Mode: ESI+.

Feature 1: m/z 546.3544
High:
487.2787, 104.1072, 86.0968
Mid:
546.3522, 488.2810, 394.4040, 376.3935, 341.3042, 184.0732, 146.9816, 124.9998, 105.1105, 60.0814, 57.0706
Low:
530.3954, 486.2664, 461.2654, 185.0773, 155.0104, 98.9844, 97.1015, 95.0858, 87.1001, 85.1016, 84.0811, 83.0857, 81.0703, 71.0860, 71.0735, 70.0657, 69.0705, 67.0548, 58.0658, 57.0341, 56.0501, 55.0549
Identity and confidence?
Likely formula C26H54NO7P ([M+Na]+, ion C26H54NNaO7P+). Likely class: Glycerophospholipids. Confidence 0.96. tR 210 s.
Peak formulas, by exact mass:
57.0706 C4H9+
60.0814 C3H10N+
86.0968 C5H12N+
95.0858 C7H11+
104.1072 C5H14NO+
146.9816 C2H5NaO4P+
341.3042 C21H41O3+
376.3935 C24H51NNa+
487.2787 C23H45NaO7P+ loss of C3H9N
546.3522 C26H54NNaO7P+ precursor

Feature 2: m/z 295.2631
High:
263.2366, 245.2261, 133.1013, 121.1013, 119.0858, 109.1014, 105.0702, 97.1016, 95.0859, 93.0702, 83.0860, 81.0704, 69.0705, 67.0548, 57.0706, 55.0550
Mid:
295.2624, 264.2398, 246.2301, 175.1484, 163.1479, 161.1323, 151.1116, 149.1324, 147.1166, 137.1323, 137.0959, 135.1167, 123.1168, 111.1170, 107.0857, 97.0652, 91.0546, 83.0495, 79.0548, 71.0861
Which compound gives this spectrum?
A weak lead: FA 18:1;O methyl ester, C19H36O3, [M+H-H2O]+. Confidence 0.66. tR 211 s.
Peak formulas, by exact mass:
55.0550 C4H7+
57.0706 C4H9+
67.0548 C5H7+
69.0705 C5H9+
71.0861 C5H11+
79.0548 C6H7+
81.0704 C6H9+
83.0495 C5H7O+
83.0860 C6H11+
91.0546 C7H7+
93.0702 C7H9+
95.0859 C7H11+
97.0652 C6H9O+
97.1016 C7H13+
105.0702 C8H9+
107.0857 C8H11+
109.1014 C8H13+
111.1170 C8H15+
119.0858 C9H11+
121.1013 C9H13+
123.1168 C9H15+
133.1013 C10H13+
135.1167 C10H15+
137.0959 C9H13O+
137.1323 C10H17+
147.1166 C11H15+
149.1324 C11H17+
151.1116 C10H15O+
161.1323 C12H17+
163.1479 C12H19+
245.2261 C18H29+ loss of CH6O2
263.2366 C18H31O+ loss of CH4O
295.2624 C19H35O2+ precursor

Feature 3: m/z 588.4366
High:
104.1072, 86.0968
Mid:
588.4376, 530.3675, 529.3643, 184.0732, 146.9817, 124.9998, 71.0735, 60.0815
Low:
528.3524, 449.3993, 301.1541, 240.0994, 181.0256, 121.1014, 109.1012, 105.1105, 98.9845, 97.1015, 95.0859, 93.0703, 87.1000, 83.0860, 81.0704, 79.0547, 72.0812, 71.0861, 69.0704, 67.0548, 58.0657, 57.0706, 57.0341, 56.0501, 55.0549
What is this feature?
Likely the lipid LPC O-22:0 (C30H64NO6P, [M+Na]+). Confidence 0.73. tR 203 s.
Peak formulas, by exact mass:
60.0815 C3H10N+
81.0704 C6H9+
86.0968 C5H12N+
104.1072 C5H14NO+
146.9817 C2H5NaO4P+
529.3643 C27H55NaO6P+ loss of C3H9N
588.4376 C30H64NNaO6P+ precursor

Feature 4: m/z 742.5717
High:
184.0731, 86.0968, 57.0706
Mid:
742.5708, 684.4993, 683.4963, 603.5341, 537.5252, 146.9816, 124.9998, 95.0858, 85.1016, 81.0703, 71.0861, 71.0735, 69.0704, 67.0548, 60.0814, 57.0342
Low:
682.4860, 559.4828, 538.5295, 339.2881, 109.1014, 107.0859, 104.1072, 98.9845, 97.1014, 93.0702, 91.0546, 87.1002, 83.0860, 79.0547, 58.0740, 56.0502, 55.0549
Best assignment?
Ion formula probably C40H82NNaO7P+. Confidence 0.53. tR 204 s.
Peak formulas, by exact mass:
55.0549 C4H7+
57.0342 C3H5O+
57.0706 C4H9+
60.0814 C3H10N+
67.0548 C5H7+
69.0704 C5H9+
71.0861 C5H11+
81.0703 C6H9+
85.1016 C6H13+
86.0968 C5H12N+
95.0858 C7H11+
146.9816 C2H5NaO4P+
537.5252 C35H69O3+
742.5708 C40H82NNaO7P+ precursor

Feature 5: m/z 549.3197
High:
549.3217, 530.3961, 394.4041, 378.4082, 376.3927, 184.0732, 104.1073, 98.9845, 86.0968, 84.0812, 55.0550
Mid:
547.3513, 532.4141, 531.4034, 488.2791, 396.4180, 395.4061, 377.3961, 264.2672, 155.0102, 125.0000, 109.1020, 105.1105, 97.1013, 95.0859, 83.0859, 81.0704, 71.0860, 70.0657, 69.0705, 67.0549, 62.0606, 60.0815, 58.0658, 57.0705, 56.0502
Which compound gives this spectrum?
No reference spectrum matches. No formula scored well. Low-mass fragments fit 109.1020 C8H13+, 104.1073 C5H14NO+, 97.1013 C7H13+, 95.0859 C7H11+, 86.0968 C5H12N+, 84.0812 C5H10N+, 83.0859 C6H11+, 81.0704 C6H9+, 71.0860 C5H11+, 70.0657 C4H8N+, 69.0705 C5H9+, 67.0549 C5H7+, 62.0606 C2H8NO+, 60.0815 C3H10N+, 58.0658 C3H8N+, 57.0705 C4H9+, 56.0502 C3H6N+, 55.0550 C4H7+. Often a marker: 104.1073 (choline), 84.0812 (lysine or pipecolate immonium), 70.0657 (proline immonium); isomers are possible. tR 211 s.

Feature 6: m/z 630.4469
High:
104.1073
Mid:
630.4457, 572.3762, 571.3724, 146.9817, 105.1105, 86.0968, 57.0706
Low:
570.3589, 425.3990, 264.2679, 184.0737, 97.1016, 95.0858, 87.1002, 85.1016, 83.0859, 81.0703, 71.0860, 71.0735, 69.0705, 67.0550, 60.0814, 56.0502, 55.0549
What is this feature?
A weak lead: LPC 24:0, C32H66NO7P, [M+Na]+. Confidence 0.53. tR 208 s.
Peak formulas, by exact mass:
57.0706 C4H9+
60.0814 C3H10N+
71.0860 C5H11+
86.0968 C5H12N+
104.1073 C5H14NO+
146.9817 C2H5NaO4P+
571.3724 C29H57NaO7P+ loss of C3H9N
630.4457 C32H66NNaO7P+ precursor

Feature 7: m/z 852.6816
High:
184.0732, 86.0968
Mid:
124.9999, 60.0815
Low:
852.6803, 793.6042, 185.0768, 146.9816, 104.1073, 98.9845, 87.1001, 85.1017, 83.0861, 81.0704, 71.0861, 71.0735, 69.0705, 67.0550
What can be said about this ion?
A weak lead: PC O-42:4, C50H94NO7P, [M+H]+. Confidence 0.68. tR 206 s.
Peak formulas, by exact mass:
60.0815 C3H10N+
86.0968 C5H12N+
124.9999 C2H6O4P+
184.0732 C5H15NO4P+
852.6803 C50H95NO7P+ precursor

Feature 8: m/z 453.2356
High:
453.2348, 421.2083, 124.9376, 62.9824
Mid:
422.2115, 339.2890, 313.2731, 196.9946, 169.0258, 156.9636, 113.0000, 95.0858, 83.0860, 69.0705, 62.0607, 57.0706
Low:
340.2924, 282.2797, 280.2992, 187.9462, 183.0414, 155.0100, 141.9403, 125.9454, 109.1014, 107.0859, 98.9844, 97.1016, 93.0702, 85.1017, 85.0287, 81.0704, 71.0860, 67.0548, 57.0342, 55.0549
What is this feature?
Ion formula probably C21H33N4O7+. This spectrum alone may not be enough to confirm it. tR 209 s.

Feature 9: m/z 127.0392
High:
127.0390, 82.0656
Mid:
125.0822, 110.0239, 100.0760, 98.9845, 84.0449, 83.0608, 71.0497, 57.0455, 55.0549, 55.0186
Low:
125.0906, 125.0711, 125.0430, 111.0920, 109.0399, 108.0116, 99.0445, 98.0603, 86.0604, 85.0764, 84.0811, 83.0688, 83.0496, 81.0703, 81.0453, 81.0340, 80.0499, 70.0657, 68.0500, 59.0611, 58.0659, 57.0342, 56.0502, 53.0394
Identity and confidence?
Ion formula probably C6H7O3+. tR 206 s.

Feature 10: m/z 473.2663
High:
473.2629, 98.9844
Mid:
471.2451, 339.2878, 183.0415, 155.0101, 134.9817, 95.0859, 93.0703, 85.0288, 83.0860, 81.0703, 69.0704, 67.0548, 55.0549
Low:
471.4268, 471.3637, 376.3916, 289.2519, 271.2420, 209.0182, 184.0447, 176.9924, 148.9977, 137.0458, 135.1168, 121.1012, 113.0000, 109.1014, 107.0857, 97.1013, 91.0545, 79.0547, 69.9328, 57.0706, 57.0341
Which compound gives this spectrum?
Ion formula probably C22H43NaO7P+. This spectrum alone may not be enough to confirm it. Confidence 0.52. tR 204 s.
Chance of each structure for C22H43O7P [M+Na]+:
CCCCCCCCC=CCCCCCCCC(=O)OCC(O)COP(=O)(O)OC, p=18%
CCCCCCCCC=CCCCCCCCC(=O)OC(CO)COP(=O)(O)OC, p=13%
something else, p=69%
Peak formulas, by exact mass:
55.0549 C4H7+
57.0341 C3H5O+
57.0706 C4H9+
67.0548 C5H7+
69.0704 C5H9+
79.0547 C6H7+
81.0703 C6H9+
83.0860 C6H11+
85.0288 C4H5O2+
91.0545 C7H7+
93.0703 C7H9+
95.0859 C7H11+
97.1013 C7H13+
107.0857 C8H11+
109.1014 C8H13+
121.1012 C9H13+
134.9817 CH5NaO4P+
135.1168 C10H15+
148.9977 C2H7NaO4P+
176.9924 C3H7NaO5P+
209.0182 C4H11NaO6P+
271.2420 C20H31+
339.2878 C19H40NaO3+
473.2629 C22H43NaO7P+ precursor

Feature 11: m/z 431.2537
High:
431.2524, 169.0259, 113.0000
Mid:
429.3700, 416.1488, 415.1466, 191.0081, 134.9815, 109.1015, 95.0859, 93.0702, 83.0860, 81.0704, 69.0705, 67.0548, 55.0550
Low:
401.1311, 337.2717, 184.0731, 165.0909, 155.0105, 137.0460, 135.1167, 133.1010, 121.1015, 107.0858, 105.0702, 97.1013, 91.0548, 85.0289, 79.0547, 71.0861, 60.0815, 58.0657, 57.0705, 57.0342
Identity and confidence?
Ion formula probably C20H41NaO6P+. This scan alone may not settle the call. Confidence 0.76. tR 212 s.
Chance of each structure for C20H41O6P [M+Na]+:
CCCCCCCCCCCCCCCC1OCC(COP(=O)(O)OC)O1 (in silico), p=12%
something else, p=88%
Peak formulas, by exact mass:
55.0550 C4H7+
57.0342 C3H5O+
57.0705 C4H9+
67.0548 C5H7+
69.0705 C5H9+
79.0547 C6H7+
81.0704 C6H9+
83.0860 C6H11+
93.0702 C7H9+
95.0859 C7H11+
97.1013 C7H13+
107.0858 C8H11+
109.1015 C8H13+
121.1015 C9H13+
134.9815 CH5NaO4P+
165.0909 C10H13O2+
191.0081 C4H9NaO5P+
337.2717 C19H38NaO3+ loss of CH3O3P
431.2524 C20H41NaO6P+ precursor

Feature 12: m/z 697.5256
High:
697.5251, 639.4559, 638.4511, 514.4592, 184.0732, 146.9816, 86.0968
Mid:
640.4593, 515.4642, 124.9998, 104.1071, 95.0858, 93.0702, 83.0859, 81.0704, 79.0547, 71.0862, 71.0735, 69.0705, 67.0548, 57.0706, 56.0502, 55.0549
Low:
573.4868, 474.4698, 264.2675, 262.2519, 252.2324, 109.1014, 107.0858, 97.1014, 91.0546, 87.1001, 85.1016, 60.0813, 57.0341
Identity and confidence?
Likely formula C37H75N2O6P ([M+Na]+, ion C37H75N2NaO6P+). Confidence 0.89. tR 211 s.
Peak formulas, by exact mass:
55.0549 C4H7+
56.0502 C3H6N+
57.0706 C4H9+
67.0548 C5H7+
69.0705 C5H9+
71.0862 C5H11+
79.0547 C6H7+
81.0704 C6H9+
83.0859 C6H11+
86.0968 C5H12N+
93.0702 C7H9+
95.0858 C7H11+
104.1071 C5H14NO+
146.9816 C2H5NaO4P+
252.2324 C16H30NO+
514.4592 C32H61NNaO2+
638.4511 C34H66NNaO6P+ loss of C3H9N
697.5251 C37H75N2NaO6P+ precursor

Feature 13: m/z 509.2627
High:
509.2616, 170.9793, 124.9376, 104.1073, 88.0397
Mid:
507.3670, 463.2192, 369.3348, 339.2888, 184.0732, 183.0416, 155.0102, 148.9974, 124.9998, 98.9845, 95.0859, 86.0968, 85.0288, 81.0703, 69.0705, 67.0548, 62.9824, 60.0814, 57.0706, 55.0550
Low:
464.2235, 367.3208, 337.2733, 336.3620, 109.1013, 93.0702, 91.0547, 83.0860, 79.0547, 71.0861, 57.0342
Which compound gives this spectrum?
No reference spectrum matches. No formula scored well. Low-mass fragments fit 109.1013 C8H13+, 104.1073 C5H14NO+, 95.0859 C7H11+, 93.0702 C7H9+, 91.0547 C7H7+, 88.0397 C3H6NO2+, 86.0968 C5H12N+, 85.0288 C4H5O2+, 83.0860 C6H11+, 81.0703 C6H9+, 79.0547 C6H7+, 71.0861 C5H11+, 69.0705 C5H9+, 67.0548 C5H7+, 60.0814 C3H10N+, 57.0706 C4H9+, 57.0342 C3H5O+, 55.0550 C4H7+. Often a marker: 104.1073 (choline), 85.0288 (the acylcarnitine marker); isomers are possible. tR 209 s.

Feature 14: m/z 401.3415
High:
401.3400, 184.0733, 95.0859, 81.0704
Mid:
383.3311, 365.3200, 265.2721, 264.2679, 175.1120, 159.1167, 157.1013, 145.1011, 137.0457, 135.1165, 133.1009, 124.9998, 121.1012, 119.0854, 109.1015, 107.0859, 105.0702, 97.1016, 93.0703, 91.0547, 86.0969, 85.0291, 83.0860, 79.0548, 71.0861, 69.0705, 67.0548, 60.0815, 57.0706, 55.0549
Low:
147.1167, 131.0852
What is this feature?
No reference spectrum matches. No formula scored well. Mass differences fit H2O to 383.3311, 2 H2O to 365.3200. Low-mass fragments fit 159.1167 C12H15+, 157.1013 C12H13+, 147.1167 C11H15+, 145.1011 C11H13+, 135.1165 C10H15+, 133.1009 C10H13+, 131.0852 C10H11+, 121.1012 C9H13+, 119.0854 C9H11+, 109.1015 C8H13+, 107.0859 C8H11+, 105.0702 C8H9+, 97.1016 C7H13+, 95.0859 C7H11+, 93.0703 C7H9+, 91.0547 C7H7+, 86.0969 C5H12N+, 85.0291 C4H5O2+, 83.0860 C6H11+, 81.0704 C6H9+, 79.0548 C6H7+, 71.0861 C5H11+, 69.0705 C5H9+, 67.0548 C5H7+, 60.0815 C3H10N+, 57.0706 C4H9+, 55.0549 C4H7+. Often a marker: 91.0547 (benzyl or tropylium), 85.0291 (the acylcarnitine marker); isomers are possible. tR 207 s.

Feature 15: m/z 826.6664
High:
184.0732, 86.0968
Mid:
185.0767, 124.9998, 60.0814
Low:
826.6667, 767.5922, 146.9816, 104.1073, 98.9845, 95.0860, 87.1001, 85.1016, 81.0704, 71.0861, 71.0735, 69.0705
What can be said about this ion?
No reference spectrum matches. No formula scored well. Low-mass fragments fit 86.0968 C5H12N+, 60.0814 C3H10N+. tR 205 s.

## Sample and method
Organism or sample type: Mus musculus
MS platform: Q Exactive Plus
Time: 10 days of treatment
Treatment: benznidazole
Material: large intestine tissue
Intestine segment position: B
Health: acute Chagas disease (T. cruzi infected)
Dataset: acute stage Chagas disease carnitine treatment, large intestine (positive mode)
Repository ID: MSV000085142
